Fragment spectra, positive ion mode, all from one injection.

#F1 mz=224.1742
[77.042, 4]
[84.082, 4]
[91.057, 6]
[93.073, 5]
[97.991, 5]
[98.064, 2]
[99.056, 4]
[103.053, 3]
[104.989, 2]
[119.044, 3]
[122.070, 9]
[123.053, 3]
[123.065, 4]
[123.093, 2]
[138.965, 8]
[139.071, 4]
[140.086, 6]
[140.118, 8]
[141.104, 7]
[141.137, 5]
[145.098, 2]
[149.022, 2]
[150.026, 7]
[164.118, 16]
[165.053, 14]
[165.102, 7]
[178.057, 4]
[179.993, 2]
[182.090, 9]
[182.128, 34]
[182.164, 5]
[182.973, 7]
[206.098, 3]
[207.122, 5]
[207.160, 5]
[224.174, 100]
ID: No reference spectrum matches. No confident formula. Losses from the precursor: C2H2O to 182.164, C3H6 to 182.128, C3H9N to 165.102. Small ions: 164.118 C9H14N3+, 140.118 C7H14N3+. RT = 8 s

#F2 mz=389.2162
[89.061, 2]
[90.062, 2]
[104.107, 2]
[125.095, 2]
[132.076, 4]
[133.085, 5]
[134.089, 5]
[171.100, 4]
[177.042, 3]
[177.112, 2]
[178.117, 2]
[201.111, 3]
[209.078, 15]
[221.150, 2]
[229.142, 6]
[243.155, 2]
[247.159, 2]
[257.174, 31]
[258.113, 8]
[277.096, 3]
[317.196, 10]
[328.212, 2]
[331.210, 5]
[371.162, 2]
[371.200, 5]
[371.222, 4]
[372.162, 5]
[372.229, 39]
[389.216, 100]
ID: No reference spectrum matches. No confident formula. Losses from the precursor: C5H8O4 to 257.174. Small ions: 104.107 C5H14NO+. RT = 21 s

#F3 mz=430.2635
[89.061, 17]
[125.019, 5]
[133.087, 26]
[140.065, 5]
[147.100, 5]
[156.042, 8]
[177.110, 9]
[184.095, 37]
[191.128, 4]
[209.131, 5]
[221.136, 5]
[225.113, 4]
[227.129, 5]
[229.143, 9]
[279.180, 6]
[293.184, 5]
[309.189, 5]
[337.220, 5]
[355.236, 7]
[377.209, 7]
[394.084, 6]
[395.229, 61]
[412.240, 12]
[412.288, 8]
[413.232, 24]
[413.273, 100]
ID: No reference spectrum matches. No confident formula. Losses from the precursor: H2O + NH3 to 395.229. Small ions: 133.087 C6H13O3+. Often a marker: 133.087 (polyethylene glycol unit); isomers are possible. RT = 22 s

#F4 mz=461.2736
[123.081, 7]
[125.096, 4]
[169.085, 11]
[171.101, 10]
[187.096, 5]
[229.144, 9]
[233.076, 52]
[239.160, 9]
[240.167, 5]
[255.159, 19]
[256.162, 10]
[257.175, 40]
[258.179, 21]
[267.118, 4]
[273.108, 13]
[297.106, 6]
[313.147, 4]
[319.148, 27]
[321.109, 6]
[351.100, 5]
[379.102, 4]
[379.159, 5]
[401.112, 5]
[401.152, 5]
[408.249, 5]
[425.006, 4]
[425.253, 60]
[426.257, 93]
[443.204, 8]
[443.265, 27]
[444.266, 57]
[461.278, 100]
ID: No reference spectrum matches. No confident formula. Losses from the precursor: H2O to 443.265, 2 H2O to 425.253. Small ions: 123.081 C8H11O+. RT = 22 s

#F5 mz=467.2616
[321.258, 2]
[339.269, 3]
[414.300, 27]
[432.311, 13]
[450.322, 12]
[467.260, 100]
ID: Composition C23H40NaO8+; not identified further. Another ion of the same compound would help confirm this. RT = 25 s

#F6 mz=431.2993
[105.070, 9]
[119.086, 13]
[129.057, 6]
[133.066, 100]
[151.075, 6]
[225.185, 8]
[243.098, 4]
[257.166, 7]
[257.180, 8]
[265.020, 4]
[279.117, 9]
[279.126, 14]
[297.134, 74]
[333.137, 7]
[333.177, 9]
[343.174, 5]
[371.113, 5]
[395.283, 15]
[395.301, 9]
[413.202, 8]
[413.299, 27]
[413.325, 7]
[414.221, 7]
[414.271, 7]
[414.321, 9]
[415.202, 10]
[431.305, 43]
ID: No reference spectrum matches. No confident formula. Small ions: 119.086 C9H11+, 105.070 C8H9+. RT = 32 s

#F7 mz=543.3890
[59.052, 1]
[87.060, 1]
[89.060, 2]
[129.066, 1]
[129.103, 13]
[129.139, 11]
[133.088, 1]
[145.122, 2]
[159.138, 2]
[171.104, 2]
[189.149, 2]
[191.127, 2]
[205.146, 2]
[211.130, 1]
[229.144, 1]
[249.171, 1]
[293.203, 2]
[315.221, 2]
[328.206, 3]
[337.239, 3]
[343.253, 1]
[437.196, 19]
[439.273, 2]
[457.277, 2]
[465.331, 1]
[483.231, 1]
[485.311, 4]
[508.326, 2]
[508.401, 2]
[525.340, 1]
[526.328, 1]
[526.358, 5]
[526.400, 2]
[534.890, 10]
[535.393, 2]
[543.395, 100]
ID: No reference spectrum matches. No confident formula. Small ions: 159.138 C9H19O2+, 129.139 C7H17N2+, 129.103 C6H13N2O+, 129.066 C5H9N2O2+, 89.060 C4H9O2+. RT = 42 s

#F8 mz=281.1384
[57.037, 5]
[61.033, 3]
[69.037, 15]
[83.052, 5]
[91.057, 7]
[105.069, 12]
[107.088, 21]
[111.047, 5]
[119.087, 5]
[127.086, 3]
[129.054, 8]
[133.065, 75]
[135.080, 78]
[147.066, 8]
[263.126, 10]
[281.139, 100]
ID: Tentative composition C15H21O5+. A better scan would help confirm this. RT = 47 s

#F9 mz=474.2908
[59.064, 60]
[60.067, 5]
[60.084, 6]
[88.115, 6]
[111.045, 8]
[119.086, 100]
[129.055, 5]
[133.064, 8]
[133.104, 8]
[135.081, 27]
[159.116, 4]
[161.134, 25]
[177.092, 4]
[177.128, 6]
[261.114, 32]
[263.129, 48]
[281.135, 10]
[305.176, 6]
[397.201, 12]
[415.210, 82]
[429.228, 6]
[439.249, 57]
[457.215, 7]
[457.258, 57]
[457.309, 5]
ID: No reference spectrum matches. No confident formula. Small ions: 161.134 C12H17+, 135.081 C9H11O+, 119.086 C9H11+. RT = 50 s

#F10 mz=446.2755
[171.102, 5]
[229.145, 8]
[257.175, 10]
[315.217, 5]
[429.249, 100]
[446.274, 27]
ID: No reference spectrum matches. Ranked ion formulas (unconfirmed): C22H40NO8+ (96% of fragment height). Top candidate: [M+NH4]+ of C22H36O8. Under C22H40NO8+: assigned ions: 429.249 C22H37O8+, 315.217 C17H31O5+, 257.175 C14H25O4+, 229.145 C12H21O4+, 171.102 C9H15O3+. Losses from the precursor: NH3 to 429.249. RT = 52 s

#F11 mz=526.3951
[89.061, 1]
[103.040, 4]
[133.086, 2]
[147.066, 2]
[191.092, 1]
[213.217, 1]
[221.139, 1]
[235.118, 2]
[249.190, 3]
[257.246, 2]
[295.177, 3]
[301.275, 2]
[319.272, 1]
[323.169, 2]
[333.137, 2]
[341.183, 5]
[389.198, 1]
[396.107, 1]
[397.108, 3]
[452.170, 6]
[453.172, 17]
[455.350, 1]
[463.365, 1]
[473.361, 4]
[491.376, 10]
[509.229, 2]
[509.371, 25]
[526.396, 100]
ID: Tentative composition C26H56NO9+. This spectrum alone may not be enough to confirm it. RT = 53 s

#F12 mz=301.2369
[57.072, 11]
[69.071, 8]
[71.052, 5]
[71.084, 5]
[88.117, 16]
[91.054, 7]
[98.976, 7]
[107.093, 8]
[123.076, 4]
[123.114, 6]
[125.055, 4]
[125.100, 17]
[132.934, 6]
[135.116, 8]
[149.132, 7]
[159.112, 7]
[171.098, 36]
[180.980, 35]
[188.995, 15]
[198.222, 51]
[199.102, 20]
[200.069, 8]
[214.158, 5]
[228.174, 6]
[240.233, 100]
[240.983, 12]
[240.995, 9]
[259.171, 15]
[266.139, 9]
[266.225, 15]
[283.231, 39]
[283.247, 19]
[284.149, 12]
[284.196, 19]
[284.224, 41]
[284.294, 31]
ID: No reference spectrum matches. No confident formula. Small ions: 91.054 C7H7+. RT = 56 s

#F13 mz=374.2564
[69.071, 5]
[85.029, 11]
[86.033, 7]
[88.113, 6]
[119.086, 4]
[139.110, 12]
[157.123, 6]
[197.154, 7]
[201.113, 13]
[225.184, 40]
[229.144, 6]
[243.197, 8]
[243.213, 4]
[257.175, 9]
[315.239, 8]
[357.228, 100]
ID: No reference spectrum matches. No confident formula. Small ions: 88.113 C5H14N+, 85.029 C4H5O2+. RT = 60 s

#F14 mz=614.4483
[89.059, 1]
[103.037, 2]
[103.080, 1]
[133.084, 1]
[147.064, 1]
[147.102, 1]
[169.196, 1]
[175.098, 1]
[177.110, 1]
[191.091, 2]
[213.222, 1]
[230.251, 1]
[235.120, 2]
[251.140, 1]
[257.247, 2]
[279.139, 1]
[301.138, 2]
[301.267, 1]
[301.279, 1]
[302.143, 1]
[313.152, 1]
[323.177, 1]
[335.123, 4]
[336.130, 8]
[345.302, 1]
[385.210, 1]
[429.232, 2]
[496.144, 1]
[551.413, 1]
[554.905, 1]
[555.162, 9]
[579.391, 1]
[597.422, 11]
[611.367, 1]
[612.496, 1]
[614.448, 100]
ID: Tentative composition C30H64NO11+. This spectrum alone may not be enough to confirm it. RT = 61 s

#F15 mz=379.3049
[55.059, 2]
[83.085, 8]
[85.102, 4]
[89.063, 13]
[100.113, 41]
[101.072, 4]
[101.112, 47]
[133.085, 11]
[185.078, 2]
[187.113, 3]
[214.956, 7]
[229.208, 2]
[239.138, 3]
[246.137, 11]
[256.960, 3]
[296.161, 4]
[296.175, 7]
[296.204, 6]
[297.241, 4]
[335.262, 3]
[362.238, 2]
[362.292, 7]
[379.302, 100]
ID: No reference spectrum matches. No confident formula. Small ions: 85.102 C6H13+, 83.085 C6H11+. RT = 70 s

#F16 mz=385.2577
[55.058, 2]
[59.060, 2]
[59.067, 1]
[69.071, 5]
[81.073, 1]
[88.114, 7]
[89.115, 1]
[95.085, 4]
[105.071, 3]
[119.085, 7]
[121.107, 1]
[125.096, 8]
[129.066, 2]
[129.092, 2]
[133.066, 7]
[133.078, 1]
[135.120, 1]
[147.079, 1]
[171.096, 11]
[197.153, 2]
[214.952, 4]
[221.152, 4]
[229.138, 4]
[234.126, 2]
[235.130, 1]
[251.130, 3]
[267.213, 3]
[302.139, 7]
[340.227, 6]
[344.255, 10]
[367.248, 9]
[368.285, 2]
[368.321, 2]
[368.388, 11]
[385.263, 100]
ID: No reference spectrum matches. No confident formula. Losses from the precursor: H2O to 367.248. Small ions: 129.092 C7H13O2+, 129.066 C5H9N2O2+, 119.085 C9H11+. RT = 72 s

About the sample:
Source: Homo sapiens
Sample metadata: method: positive mode; clinical group: Sudden Infant Death Syndrome; material: postmortem serum
Data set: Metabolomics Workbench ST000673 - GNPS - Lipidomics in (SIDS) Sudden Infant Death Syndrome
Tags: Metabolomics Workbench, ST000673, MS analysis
